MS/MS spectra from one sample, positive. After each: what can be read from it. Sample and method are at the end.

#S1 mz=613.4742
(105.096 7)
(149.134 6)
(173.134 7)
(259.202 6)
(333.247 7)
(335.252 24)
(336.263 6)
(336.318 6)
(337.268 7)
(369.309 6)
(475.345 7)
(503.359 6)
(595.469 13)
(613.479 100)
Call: Best ion formula, uncertain: C39H65O5+. tR 23.4 min.

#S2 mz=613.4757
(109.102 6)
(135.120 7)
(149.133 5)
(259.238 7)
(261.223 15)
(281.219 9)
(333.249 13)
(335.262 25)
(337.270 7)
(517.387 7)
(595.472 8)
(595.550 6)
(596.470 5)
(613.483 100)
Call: Best ion formula, uncertain: C39H65O5+. (p = 0.59). tR 23.5 min.
Peaks:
m/z 613.483 C39H65O5+ precursor
m/z 595.472 C39H63O4+ (H2O lost)
m/z 517.387 C32H53O5+ (C7H12 lost)
m/z 337.270 C21H37O3+
m/z 335.262 C21H35O3+
m/z 261.223 C18H29O+
m/z 149.133 C11H17+
m/z 109.102 C8H13+

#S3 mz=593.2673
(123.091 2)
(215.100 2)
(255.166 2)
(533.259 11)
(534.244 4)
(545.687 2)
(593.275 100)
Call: Best ion formula, uncertain: C32H42NaO9+. A better scan would help confirm this. tR 21.6 min.

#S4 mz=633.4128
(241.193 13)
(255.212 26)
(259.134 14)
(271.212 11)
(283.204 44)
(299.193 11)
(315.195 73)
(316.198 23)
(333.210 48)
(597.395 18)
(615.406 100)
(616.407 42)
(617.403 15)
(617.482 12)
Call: Best ion formula, uncertain: C40H57O6+. (p = 0.54). tR 22.9 min.
Peaks:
m/z 615.406 C40H55O5+ (H2O lost)
m/z 597.395 C40H53O4+ (2 H2O lost)
m/z 333.210 C20H29O4+
m/z 315.195 C20H27O3+
m/z 283.204 C20H27O+
m/z 259.134 C16H19O3+
m/z 255.212 C19H27+
m/z 241.193 C18H25+

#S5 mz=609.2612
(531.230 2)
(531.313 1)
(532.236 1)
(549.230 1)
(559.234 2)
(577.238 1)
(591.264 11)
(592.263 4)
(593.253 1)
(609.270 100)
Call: Best ion formula, uncertain: C32H42NaO10+. A better scan would help confirm this. tR 20.7 min.

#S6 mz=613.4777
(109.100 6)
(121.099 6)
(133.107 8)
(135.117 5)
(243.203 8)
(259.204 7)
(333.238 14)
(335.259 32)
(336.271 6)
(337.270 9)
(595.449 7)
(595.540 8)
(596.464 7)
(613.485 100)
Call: Ion formula C39H65O5+; adduct and structure open. A better scan would help confirm this. tR 23.5 min.

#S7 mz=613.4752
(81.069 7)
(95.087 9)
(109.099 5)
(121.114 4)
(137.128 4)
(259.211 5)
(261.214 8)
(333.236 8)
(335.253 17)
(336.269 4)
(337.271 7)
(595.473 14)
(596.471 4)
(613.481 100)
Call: Ion formula C39H65O5+; adduct and structure open. A better scan would help confirm this. tR 23.5 min.

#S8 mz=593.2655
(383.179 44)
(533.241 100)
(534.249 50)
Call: Best ion formula, uncertain: C32H42NaO9+. A better scan would help confirm this. tR 21.6 min.

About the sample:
Organism: Eremophila mitchellii
Instrument: micrOTOF-Q II
Run details: phylogenetic clade: h; material: leaf extract; setting: widespread
Project: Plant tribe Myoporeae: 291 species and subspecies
Tags: Eremophila, Scrophulariaceae, Myoporeae, diterpenoid, serrulatane, viscidane
